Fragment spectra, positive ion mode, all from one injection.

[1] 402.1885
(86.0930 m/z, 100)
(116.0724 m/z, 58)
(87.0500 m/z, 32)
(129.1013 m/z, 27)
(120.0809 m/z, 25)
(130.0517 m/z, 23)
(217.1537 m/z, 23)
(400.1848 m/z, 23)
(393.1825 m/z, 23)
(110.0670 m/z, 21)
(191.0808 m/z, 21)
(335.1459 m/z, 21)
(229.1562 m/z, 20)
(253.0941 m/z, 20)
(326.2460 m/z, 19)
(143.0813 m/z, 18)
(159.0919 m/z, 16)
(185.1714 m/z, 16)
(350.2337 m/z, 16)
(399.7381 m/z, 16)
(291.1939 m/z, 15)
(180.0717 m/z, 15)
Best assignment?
Fragments with one fitting formula: 120.0809 C8H10N+. Formula: undetermined. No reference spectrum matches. Retention time: 2.6 min.

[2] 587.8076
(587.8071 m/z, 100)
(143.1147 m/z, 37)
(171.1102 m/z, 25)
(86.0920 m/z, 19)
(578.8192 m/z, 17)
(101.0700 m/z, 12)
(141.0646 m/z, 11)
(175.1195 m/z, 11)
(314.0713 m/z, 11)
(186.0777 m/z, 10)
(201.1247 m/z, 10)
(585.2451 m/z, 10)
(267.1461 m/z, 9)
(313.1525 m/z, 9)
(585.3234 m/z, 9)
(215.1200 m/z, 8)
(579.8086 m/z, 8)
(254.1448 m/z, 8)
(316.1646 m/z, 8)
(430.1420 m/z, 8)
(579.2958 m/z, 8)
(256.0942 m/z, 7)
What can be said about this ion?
Fragments with one fitting formula: 101.0700 C4H9N2O+. Formula: undetermined. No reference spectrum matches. Retention time: 2.7 min.

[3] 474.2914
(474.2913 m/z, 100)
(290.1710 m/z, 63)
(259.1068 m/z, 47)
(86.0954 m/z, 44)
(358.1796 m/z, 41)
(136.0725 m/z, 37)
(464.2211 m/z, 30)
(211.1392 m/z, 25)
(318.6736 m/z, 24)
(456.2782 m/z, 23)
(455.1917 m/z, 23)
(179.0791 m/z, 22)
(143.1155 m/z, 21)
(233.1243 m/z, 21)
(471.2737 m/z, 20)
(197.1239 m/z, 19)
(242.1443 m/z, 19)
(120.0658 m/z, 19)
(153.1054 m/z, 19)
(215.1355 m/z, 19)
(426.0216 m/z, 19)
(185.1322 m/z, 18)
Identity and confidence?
Fragments with one fitting formula: 120.0658 C4H10NO3+, 86.0954 C5H12N+. Formula: undetermined. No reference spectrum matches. Retention time: 2.5 min.

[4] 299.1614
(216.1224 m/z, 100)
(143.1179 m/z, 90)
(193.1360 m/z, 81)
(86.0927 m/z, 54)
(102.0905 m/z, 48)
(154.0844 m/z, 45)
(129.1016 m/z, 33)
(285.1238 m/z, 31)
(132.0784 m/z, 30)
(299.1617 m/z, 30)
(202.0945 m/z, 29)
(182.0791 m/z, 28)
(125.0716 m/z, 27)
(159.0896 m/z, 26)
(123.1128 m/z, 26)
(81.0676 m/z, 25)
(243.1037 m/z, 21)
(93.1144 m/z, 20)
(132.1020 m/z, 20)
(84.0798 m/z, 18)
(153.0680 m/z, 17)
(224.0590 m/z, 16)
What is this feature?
Fragments with one fitting formula: 125.0716 C6H9N2O+, 84.0798 C5H10N+. Formula: undetermined. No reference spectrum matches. Retention time: 2.6 min.

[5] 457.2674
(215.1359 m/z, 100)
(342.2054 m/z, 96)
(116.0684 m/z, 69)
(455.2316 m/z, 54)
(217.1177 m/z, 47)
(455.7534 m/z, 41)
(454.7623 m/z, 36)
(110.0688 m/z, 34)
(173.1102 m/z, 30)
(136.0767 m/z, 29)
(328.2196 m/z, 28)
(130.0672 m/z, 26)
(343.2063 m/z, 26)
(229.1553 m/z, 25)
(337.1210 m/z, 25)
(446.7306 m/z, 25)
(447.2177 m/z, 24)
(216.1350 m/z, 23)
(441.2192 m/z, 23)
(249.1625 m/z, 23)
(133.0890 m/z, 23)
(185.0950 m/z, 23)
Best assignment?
Ion formula probably C21H37N4O7+. This scan alone may not settle the call. Retention time: 2.8 min.

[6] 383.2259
(136.0745 m/z, 100)
(155.0814 m/z, 62) <C7H11N2O2+>
(268.1653 m/z, 42) <C13H22N3O3+ (C5H9NO2 lost)>
(215.1411 m/z, 27) <C13H17N3+•>
(201.1228 m/z, 25) <C9H17N2O3+ (C9H14N2O2 lost)>
(116.0663 m/z, 19)
(137.0774 m/z, 19)
(293.1161 m/z, 18)
(86.0916 m/z, 17)
(235.1132 m/z, 14)
(266.1187 m/z, 13)
(120.0819 m/z, 12)
(211.1443 m/z, 12) <C11H19N2O2+ (C7H12N2O3 lost)>
(171.1148 m/z, 11)
(269.1609 m/z, 11) <C12H21N4O3+ (C6H10O2 lost)>
(229.1558 m/z, 11) <C11H21N2O3+ (C7H10N2O2 lost)>
(127.0850 m/z, 11)
(105.0722 m/z, 10)
(240.1726 m/z, 10)
(363.1860 m/z, 10)
(246.0401 m/z, 10)
(243.1169 m/z, 9)
Identity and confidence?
Ion formula probably C18H31N4O5+. This scan alone may not settle the call. Retention time: 2.7 min.
Possible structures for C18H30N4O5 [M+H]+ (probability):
  CCC(C)C(NC(=O)C1CCCN1C(=O)CN)C(=O)N1CCCC1C(=O)O, p=0.12
  CC(C)CC(NC(=O)C1CCCN1C(=O)CN)C(=O)N1CCCC1C(=O)O (in silico), p=0.03
  not listed, p=0.85

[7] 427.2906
(215.1386 m/z, 100) <C10H19N2O3+>
(213.1236 m/z, 38) <C10H17N2O3+>
(86.0926 m/z, 18)
(425.2628 m/z, 18)
(216.1442 m/z, 11)
(185.1635 m/z, 11) <C10H21N2O+>
(183.0772 m/z, 11) <C8H11N2O3+>
(425.2217 m/z, 10)
(229.1521 m/z, 10)
(110.0694 m/z, 9)
(285.1432 m/z, 9) <C13H21N2O5+ (C8H18N2 lost)>
(412.2009 m/z, 8)
(257.1271 m/z, 8)
(84.0789 m/z, 8)
(203.1050 m/z, 8)
(213.1565 m/z, 7)
(175.1178 m/z, 7) <C6H15N4O2+>
(422.7201 m/z, 7)
(276.1044 m/z, 7)
(401.8660 m/z, 7)
(386.4258 m/z, 7)
(129.1015 m/z, 6) <C6H13N2O+>
Identity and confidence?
Ion formula probably C21H39N4O5+. Retention time: 2.7 min.
Possible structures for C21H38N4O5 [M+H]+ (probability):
  CC(C)CC(NC(=O)C(N)C(C)C)C(=O)N1CCCC1C(=O)NC(C(=O)O)C(C)C, p=0.21
  CCC(C)C(N)C(=O)NC(C(=O)N1CCCC1C(=O)NC(C(=O)O)C(C)C)C(C)C (in silico), p=0.03
  not listed, p=0.76

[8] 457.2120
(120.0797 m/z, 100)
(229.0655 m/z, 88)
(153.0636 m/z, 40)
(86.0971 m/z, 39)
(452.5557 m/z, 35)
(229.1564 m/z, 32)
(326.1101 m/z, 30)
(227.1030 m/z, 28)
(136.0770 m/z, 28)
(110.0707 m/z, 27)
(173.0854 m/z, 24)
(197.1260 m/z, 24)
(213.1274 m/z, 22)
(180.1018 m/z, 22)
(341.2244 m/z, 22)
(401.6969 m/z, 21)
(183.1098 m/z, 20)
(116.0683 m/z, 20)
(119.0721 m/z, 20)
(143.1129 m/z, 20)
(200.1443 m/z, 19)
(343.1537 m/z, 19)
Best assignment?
Fragments with one fitting formula: 110.0707 C5H8N3+, 86.0971 C5H12N+. Formula: undetermined. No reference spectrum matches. Retention time: 2.9 min.

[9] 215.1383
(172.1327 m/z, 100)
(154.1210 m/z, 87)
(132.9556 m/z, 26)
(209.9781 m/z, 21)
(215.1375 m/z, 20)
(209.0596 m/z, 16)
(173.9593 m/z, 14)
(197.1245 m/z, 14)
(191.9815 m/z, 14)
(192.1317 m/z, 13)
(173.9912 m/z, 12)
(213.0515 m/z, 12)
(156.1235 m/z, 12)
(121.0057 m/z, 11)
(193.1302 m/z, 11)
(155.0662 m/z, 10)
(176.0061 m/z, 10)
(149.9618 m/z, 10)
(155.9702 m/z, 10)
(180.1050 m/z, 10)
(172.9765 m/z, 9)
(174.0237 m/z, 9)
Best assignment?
C10H19N2O3+; most likely C10H18N2O3 as [M+H]+. No structure assigned. Some main peaks are unassigned, so the spectrum may be mixed. Retention time: 2.7 min.

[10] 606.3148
(215.1384 m/z, 100) <C10H19N2O3+>
(606.3105 m/z, 65) <C29H44N5O9+ (precursor)>
(213.1220 m/z, 35)
(293.1129 m/z, 33) <C14H17N2O5+>
(604.2939 m/z, 30)
(136.0738 m/z, 25)
(265.1177 m/z, 22) <C13H17N2O4+>
(603.3047 m/z, 16)
(233.1287 m/z, 15) <C13H17N2O2+>
(216.1458 m/z, 14) <C8H18N5O2+>
(602.7982 m/z, 12)
(314.2038 m/z, 11) <C10H28N5O6+>
(214.1242 m/z, 9)
(120.0776 m/z, 9)
(169.1333 m/z, 8) <C9H17N2O+>
(603.8061 m/z, 8)
(392.1932 m/z, 8)
(356.1103 m/z, 7)
(603.2562 m/z, 7)
(294.1107 m/z, 7)
(171.1113 m/z, 7)
(398.2896 m/z, 7)
Identity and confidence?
C29H44N5O9+; most likely C29H43N5O9 as [M+H]+. No structure assigned. This scan alone may not settle the call. Retention time: 2.9 min.

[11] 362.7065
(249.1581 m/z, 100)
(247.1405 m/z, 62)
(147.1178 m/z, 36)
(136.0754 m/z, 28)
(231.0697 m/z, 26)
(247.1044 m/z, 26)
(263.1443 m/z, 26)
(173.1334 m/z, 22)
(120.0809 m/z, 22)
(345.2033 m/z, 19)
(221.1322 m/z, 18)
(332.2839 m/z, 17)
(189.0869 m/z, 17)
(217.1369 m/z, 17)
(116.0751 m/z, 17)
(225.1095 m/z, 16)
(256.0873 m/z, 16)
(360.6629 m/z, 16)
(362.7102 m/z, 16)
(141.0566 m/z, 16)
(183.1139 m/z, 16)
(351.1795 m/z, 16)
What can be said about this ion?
Fragments with one fitting formula: 147.1178 C11H15+, 120.0809 C8H10N+. Formula: undetermined. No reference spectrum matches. Retention time: 2.9 min.

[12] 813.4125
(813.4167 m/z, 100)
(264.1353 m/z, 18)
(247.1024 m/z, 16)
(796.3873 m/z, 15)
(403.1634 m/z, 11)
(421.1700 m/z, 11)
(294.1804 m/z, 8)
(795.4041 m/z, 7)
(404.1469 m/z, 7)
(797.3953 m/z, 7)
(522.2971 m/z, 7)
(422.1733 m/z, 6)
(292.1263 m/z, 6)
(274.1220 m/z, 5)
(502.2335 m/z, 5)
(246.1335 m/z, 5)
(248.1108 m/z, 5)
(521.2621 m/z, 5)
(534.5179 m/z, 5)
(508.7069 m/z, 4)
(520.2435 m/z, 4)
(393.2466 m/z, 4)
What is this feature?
Losses from the precursor: NH3 to 796.3873, H2O to 795.4041. Formula: undetermined. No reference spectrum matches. Retention time: 2.5 min.

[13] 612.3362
(612.3355 m/z, 100) <C30H47N5NaO7+ (precursor)>
(136.0749 m/z, 22) <C8H10NO+>
(292.1288 m/z, 19)
(609.3997 m/z, 16)
(181.0950 m/z, 10) <C7H14N2NaO2+>
(213.1219 m/z, 7)
(610.3950 m/z, 6)
(173.1272 m/z, 6)
(199.1448 m/z, 5)
(419.2298 m/z, 4)
(609.3365 m/z, 4)
(183.1114 m/z, 4)
(302.1713 m/z, 3)
(293.1323 m/z, 3)
(147.1128 m/z, 3) <C6H15N2O2+>
(603.8268 m/z, 3)
(187.1427 m/z, 3)
(201.1202 m/z, 3) <C7H18N2NaO3+>
(397.2790 m/z, 3)
(532.3076 m/z, 2) <C25H43N5NaO6+ (C5H4O lost)>
(257.1599 m/z, 2)
(294.1286 m/z, 2)
Which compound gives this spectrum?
Ion formula probably C30H47N5NaO7+. This ion alone may not settle the call. Retention time: 2.7 min.

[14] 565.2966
(565.2976 m/z, 100) <C26H41N6O8+ (precursor)>
(221.1272 m/z, 46) <C12H17N2O2+>
(249.1216 m/z, 26)
(490.2655 m/z, 25) <C24H36N5O6+ (C2H5NO2 lost)>
(377.1831 m/z, 25)
(306.1469 m/z, 25)
(562.2917 m/z, 19)
(176.1093 m/z, 12)
(250.1230 m/z, 11)
(563.2637 m/z, 10)
(189.1230 m/z, 9) <C8H17N2O3+>
(378.1784 m/z, 9) <C17H24N5O5+ (C9H17NO3 lost)>
(120.0769 m/z, 8) <C3H10N3O2+>
(307.1553 m/z, 8)
(203.1201 m/z, 8)
(217.1232 m/z, 8) <C14H17O2+>
(136.0718 m/z, 7) <C3H10N3O3+>
(317.1757 m/z, 7)
(86.0924 m/z, 7)
(205.0902 m/z, 7)
(563.2981 m/z, 7)
(214.1257 m/z, 7)
What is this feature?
C26H41N6O8+; most likely C26H40N6O8 as [M+H]+. No structure assigned. Class: Polypeptides. This scan alone may not settle the call. Retention time: 2.8 min.

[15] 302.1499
(159.0913 m/z, 100) <C10H11N2+ (C6H9NO3 lost)>
(302.1483 m/z, 69) <C16H20N3O3+ (precursor)>
(285.1230 m/z, 62) <C16H17N2O3+ (NH3 lost)>
(132.0797 m/z, 58) <C9H10N+ (C7H10N2O3 lost)>
(300.1959 m/z, 32)
(286.1298 m/z, 29) <C16H18N2O3+•>
(116.0707 m/z, 28) <C5H10NO2+ (C11H10N2O lost)>
(171.1125 m/z, 18) <C8H15N2O2+ (C8H5NO lost)>
(143.1196 m/z, 15)
(86.0931 m/z, 15)
(160.0930 m/z, 13)
(114.0534 m/z, 13)
(130.0475 m/z, 13)
(171.0784 m/z, 12) <C10H9N3+•>
(144.0800 m/z, 10) <C10H10N+ (C6H10N2O3 lost)>
(170.0577 m/z, 10)
(229.1518 m/z, 9)
(285.0776 m/z, 9)
(220.0804 m/z, 9)
(300.1573 m/z, 8)
(140.0663 m/z, 7)
(161.0995 m/z, 7)
Best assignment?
Tentatively trp-pro, NC(Cc1c[nH]c2ccccc12)C(=O)N1CCCC1C(=O)O or a related isomer (C16H19N3O3, [M+H]+). Class: Carboxylic acids and derivatives. Retention time: 2.6 min.
Possible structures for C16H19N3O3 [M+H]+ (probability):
  trp-pro, NC(Cc1c[nH]c2ccccc12)C(=O)N1CCCC1C(=O)O, p=0.52
  NC(Cc1cc2ccccc2[nH]1)C(=O)N1CCCC1C(=O)O, p=0.08
  not listed, p=0.40

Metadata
Species: Mus musculus
MS platform: maXis
Preparation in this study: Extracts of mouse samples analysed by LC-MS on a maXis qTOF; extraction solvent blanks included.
Genotype: Iga knockout
Model: MUP-uPA
Title: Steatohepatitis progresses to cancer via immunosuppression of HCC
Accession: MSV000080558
